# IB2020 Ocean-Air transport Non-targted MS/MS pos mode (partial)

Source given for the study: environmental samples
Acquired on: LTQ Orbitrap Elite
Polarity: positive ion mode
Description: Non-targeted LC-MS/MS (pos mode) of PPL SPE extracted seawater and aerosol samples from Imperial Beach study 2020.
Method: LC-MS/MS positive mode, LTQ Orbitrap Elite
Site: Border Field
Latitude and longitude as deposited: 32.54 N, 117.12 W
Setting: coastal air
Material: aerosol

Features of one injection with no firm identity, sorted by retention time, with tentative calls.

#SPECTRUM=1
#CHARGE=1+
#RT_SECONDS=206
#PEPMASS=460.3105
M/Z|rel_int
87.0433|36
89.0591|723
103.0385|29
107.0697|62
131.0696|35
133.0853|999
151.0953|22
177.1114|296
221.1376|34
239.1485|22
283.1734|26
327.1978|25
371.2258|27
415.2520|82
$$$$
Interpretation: Tentatively PEG-10EO, CCOCCOCCOCCOCCOCCOCCOCCOCCOCCO (C20H42O10, [M+NH4]+). Likely class: Organooxygen compounds. (p = 0.54).
Peak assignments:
  415.2520 C18H39O10+ loss of C2H7N
  177.1114 C8H17O4+
  133.0853 C6H13O3+
  107.0697 C4H11O3+
  89.0591 C4H9O2+
Candidates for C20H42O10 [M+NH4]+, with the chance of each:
  PEG-10EO, CCOCCOCCOCCOCCOCCOCCOCCOCCOCCO, p=54%
  something else, p=46%

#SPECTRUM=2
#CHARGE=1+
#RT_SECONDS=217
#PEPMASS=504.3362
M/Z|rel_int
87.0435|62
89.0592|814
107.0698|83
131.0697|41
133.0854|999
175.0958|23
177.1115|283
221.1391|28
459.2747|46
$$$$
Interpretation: Tentatively CCOCCOCCOCCOCCOCCOCCOCCOCCOCCOCCO (C22H46O11, [M+NH4]+). Likely class: Organooxygen compounds. (p = 0.64).
Peak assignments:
  177.1115 C8H17O4+
  133.0854 C6H13O3+
  131.0697 C6H11O3+
  107.0698 C4H11O3+
  89.0592 C4H9O2+
  87.0435 C4H7O2+
Candidates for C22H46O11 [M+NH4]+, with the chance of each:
  CCOCCOCCOCCOCCOCCOCCOCCOCCOCCOCCO, p=64%
  OCCOCCOCCOCCOCCCCOCCOCCOCCOCCOCCO, p=3%
  something else, p=33%

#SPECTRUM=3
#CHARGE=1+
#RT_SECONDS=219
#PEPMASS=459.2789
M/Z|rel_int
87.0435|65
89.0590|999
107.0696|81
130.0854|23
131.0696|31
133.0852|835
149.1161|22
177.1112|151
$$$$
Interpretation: [M+H]+ of C20H42O11, probably decaethylene glycol, OCCOCCOCCOCCOCCOCCOCCOCCOCCOCCO. Likely class: Organooxygen compounds. (p = 0.70).
Peak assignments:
  177.1112 C8H17O4+
  133.0852 C6H13O3+
  107.0696 C4H11O3+
  89.0590 C4H9O2+
  87.0435 C4H7O2+
Candidates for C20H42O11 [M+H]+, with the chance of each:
  decaethylene glycol, OCCOCCOCCOCCOCCOCCOCCOCCOCCOCCO, p=70%
  something else, p=30%

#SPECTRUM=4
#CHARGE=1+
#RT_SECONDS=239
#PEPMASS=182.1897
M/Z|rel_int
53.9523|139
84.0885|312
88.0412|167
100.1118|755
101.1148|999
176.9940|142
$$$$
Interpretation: Ion formula C12H24N+; adduct and structure open. Much of the strong signal is not assigned to this ion.

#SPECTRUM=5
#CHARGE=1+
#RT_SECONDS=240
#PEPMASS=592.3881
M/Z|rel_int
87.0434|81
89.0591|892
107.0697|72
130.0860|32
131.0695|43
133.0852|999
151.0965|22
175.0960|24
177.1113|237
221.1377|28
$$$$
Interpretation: Likely formula C26H54O13 ([M+NH4]+, ion C26H58NO13+). Likely class: Organooxygen compounds. (p = 0.77).
Peak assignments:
  177.1113 C8H17O4+
  133.0852 C6H13O3+
  131.0695 C6H11O3+
  107.0697 C4H11O3+
  89.0591 C4H9O2+
  87.0434 C4H7O2+
Candidates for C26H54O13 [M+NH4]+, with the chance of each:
  CCOCCOCCOCCOCCOCCOCCOCCOCCOCCOCCOCCOCCO, p=43%
  OCCOCCOCCOCCOCCOCCCCOCCOCCOCCOCCOCCOCCO, p=5%
  something else, p=52%

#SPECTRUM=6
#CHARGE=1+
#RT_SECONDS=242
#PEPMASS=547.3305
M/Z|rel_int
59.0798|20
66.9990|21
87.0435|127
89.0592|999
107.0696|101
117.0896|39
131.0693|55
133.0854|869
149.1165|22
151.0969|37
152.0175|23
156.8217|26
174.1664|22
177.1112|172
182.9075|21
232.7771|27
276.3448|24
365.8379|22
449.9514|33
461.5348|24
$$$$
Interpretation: [M+H]+ of C24H50O13, probably dodecaethylene glycol, OCCOCCOCCOCCOCCOCCOCCOCCOCCOCCOCCOCCO. Likely class: Organooxygen compounds. (p = 0.83).
Peak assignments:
  177.1112 C8H17O4+
  133.0854 C6H13O3+
  131.0693 C6H11O3+
  107.0696 C4H11O3+
  89.0592 C4H9O2+
  87.0435 C4H7O2+
Candidates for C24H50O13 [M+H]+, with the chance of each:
  dodecaethylene glycol, OCCOCCOCCOCCOCCOCCOCCOCCOCCOCCOCCOCCO, p=83%
  something else, p=17%

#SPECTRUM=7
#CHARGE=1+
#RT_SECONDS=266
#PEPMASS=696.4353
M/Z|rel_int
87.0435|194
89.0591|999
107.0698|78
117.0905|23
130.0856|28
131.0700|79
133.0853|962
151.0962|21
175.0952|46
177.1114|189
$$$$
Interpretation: [M+NH4]+ of C30H62O16, probably HO-PEG15-OH, OCCOCCOCCOCCOCCOCCOCCOCCOCCOCCOCCOCCOCCOCCOCCO. Likely class: Organooxygen compounds. (p = 0.89).
Peak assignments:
  177.1114 C8H17O4+
  175.0952 C8H15O4+
  133.0853 C6H13O3+
  131.0700 C6H11O3+
  107.0698 C4H11O3+
  89.0591 C4H9O2+
  87.0435 C4H7O2+
Candidates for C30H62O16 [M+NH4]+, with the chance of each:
  HO-PEG15-OH, OCCOCCOCCOCCOCCOCCOCCOCCOCCOCCOCCOCCOCCOCCOCCO, p=89%
  something else, p=11%

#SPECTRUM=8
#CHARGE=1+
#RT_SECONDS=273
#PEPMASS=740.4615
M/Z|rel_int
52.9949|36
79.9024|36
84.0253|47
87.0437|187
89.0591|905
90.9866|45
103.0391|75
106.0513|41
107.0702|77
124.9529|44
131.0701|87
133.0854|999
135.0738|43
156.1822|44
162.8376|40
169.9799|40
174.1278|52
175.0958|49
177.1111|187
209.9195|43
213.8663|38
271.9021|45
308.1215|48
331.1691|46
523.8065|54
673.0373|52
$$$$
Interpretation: [M+NH4]+ of C32H66O17, probably HO-PEG16-OH, OCCOCCOCCOCCOCCOCCOCCOCCOCCOCCOCCOCCOCCOCCOCCOCCO. Likely class: Organooxygen compounds. (p = 0.81).
Peak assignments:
  177.1111 C8H17O4+
  175.0958 C8H15O4+
  174.1278 C12H16N+
  133.0854 C6H13O3+
  131.0701 C6H11O3+
  107.0702 C4H11O3+
  103.0391 C4H7O3+
  89.0591 C4H9O2+
  87.0437 C4H7O2+
Candidates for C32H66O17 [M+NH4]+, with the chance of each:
  HO-PEG16-OH, OCCOCCOCCOCCOCCOCCOCCOCCOCCOCCOCCOCCOCCOCCOCCOCCO, p=81%
  something else, p=19%

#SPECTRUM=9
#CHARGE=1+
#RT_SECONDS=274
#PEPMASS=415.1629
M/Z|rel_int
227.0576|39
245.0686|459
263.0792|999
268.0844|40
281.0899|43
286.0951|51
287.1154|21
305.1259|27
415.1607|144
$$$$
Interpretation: Reads as metal adduct ion. (p = 0.54)

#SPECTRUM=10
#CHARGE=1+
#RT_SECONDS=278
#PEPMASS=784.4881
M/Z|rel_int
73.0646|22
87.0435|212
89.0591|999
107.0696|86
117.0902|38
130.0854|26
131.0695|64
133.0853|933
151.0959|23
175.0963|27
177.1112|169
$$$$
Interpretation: [M+NH4]+ of C34H70O18, probably HO-PEG17-OH, OCCOCCOCCOCCOCCOCCOCCOCCOCCOCCOCCOCCOCCOCCOCCOCCOCCO. Likely class: Organooxygen compounds. (p = 0.87).
Peak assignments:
  177.1112 C8H17O4+
  133.0853 C6H13O3+
  131.0695 C6H11O3+
  107.0696 C4H11O3+
  89.0591 C4H9O2+
  87.0435 C4H7O2+
Candidates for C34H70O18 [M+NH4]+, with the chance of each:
  HO-PEG17-OH, OCCOCCOCCOCCOCCOCCOCCOCCOCCOCCOCCOCCOCCOCCOCCOCCOCCO, p=87%
  something else, p=13%

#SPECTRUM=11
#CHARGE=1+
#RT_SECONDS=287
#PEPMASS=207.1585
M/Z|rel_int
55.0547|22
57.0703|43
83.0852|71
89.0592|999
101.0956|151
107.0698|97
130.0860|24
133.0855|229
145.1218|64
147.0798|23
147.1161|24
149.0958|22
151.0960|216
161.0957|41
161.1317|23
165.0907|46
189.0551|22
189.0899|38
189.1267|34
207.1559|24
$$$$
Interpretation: Tentatively Triethylene glycol monobutyl ether, CCCCOCCOCCOCCO (C10H22O4, [M+H]+). Likely class: Organooxygen compounds. (p = 0.64).
Peak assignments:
  207.1559 C10H23O4+ precursor
  151.0960 C6H15O4+ loss of C4H8
  145.1218 C8H17O2+ loss of C2H6O2
  133.0855 C6H13O3+ loss of C4H10O
  107.0698 C4H11O3+ loss of C6H12O
  101.0956 C6H13O+ loss of C4H10O3
  89.0592 C4H9O2+ loss of C6H14O2
  83.0852 C6H11+ loss of C4H12O4
  57.0703 C4H9+ loss of C6H14O4
Candidates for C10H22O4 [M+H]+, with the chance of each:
  Triethylene glycol monobutyl ether, CCCCOCCOCCOCCO, p=64%
  something else, p=36%

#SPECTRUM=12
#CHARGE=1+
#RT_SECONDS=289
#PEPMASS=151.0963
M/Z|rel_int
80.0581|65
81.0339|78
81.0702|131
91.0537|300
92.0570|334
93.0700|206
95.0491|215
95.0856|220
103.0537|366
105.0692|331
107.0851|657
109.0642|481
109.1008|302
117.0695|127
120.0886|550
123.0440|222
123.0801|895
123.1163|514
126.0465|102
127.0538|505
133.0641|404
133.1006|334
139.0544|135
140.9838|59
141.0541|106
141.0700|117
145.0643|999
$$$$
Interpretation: Ion formula probably C6H15O4+. A better scan would help confirm this.

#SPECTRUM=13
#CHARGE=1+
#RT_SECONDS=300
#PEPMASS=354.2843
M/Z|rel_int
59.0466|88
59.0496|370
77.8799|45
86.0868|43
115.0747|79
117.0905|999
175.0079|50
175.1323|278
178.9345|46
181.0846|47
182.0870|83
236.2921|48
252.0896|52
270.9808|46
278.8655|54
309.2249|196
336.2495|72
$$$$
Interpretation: Likely formula C17H36O6 ([M+NH4]+, ion C17H40NO6+). A better scan would help confirm this. (p = 0.88).
Peak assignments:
  309.2249 C15H33O6+ loss of C2H7N
  175.1323 C9H19O3+ loss of C8H21NO3
  117.0905 C6H13O2+
  115.0747 C6H11O2+
  59.0496 C3H7O+
Candidates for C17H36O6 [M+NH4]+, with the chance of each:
  CCOCC(C)OCC(C)OCC(C)OCC(C)OCC(C)O, p=15%
  CCOC(C)COC(C)COC(C)COC(C)COC(C)CO, p=11%
  something else, p=74%

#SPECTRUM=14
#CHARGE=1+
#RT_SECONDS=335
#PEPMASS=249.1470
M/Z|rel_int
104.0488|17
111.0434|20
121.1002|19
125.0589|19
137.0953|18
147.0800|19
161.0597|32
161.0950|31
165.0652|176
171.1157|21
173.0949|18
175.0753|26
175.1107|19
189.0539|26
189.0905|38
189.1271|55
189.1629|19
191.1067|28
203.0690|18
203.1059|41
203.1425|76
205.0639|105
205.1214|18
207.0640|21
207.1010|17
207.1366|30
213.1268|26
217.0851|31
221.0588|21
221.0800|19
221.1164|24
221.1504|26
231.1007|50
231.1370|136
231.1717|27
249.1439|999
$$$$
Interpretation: Neutral losses: H2O to 231.1370, CH2O2 to 203.1425, C2H6O to 203.1059, C2H4O2 to 189.1271. By mass alone: 173.0949 C12H13O+, 171.1157 C13H15+, 161.0950 C11H13O+, 137.0953 C9H13O+, 125.0589 C7H9O2+, 121.1002 C9H13+, 111.0434 C6H7O2+.

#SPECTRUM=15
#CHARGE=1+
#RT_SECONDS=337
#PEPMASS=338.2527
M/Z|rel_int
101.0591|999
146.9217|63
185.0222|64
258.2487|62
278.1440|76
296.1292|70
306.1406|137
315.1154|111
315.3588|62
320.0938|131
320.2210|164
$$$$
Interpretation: By mass alone: 101.0591 C5H9O2+. Tentative formulas, best first: C16H36NO6+ (31% of fragment height).

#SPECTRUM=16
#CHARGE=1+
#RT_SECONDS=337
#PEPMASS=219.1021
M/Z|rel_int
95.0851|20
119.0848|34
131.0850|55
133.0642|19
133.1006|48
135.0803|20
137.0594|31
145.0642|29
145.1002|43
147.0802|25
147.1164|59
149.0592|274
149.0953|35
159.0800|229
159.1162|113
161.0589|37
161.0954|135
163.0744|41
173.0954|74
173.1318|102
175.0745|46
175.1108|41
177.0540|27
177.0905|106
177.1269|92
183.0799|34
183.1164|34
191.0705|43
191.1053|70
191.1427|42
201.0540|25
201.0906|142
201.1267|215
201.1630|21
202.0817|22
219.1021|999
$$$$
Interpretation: Neutral losses: H2O to 201.0906, C2H4 to 191.0705, C2H2O to 177.0905, C2H4O2 to 159.0800. By mass alone: 159.1162 C12H15+, 149.0953 C10H13O+, 147.1164 C11H15+, 145.1002 C11H13+, 137.0594 C8H9O2+, 135.0803 C9H11O+, 133.1006 C10H13+, 131.0850 C10H11+, 119.0848 C9H11+, 95.0851 C7H11+.
